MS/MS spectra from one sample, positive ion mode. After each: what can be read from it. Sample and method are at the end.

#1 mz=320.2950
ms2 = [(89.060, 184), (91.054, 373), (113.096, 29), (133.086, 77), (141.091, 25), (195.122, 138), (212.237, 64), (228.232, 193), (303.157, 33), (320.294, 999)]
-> Tentatively benzyl-(2-hydroxydodecyl)-dimethylazanium, CCCCCCCCCCC(O)C[N+](C)(C)Cc1ccccc1 or a related isomer (C21H38NO, [M]+). It comes off at 496 s.
Structure candidates for C21H38NO [M]+, most likely first: benzyl-(2-hydroxydodecyl)-dimethylazanium, CCCCCCCCCCC(O)C[N+](C)(C)Cc1ccccc1, p=29% | not listed, p=71%
Assigned peaks: 320.294: C21H38NO+ precursor | 228.232: C14H30NO+ (loss of C7H8) | 212.237: C14H30N+ | 113.096: C7H13O+ | 91.054: C7H7+

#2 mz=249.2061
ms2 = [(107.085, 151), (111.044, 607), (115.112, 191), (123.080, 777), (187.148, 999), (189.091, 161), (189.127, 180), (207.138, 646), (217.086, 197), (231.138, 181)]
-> C13H29O4+; most likely C13H28O4 as [M+H]+. No structure assigned. It comes off at 502 s.

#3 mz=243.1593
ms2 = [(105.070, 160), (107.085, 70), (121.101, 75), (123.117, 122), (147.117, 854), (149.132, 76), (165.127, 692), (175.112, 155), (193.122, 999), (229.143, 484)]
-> A weak lead: FA 12:2;O2 methyl ester, C13H22O4, [M+H]+. It comes off at 503 s.
Assigned peaks: 229.143: C12H21O4+ (loss of CH2) | 193.122: C12H17O2+ (loss of CH6O2) | 175.112: C12H15O+ (loss of CH8O3) | 165.127: C11H17O+ (loss of C2H6O3) | 149.132: C11H17+ (loss of C2H6O4) | 147.117: C11H15+ (loss of C2H8O4) | 123.117: C9H15+ | 121.101: C9H13+ | 107.085: C8H11+ | 105.070: C8H9+

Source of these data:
Source given for the study: environmental samples
Acquired on: Q Exactive
Preparation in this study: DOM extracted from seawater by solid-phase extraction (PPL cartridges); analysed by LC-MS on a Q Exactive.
Extract: solid-phase extraction (PPL)
Setting: coral reef
Method: Q Exactive LC-MS
Material: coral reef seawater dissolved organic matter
Study: DOM - Curacao Coral Reef
Accession: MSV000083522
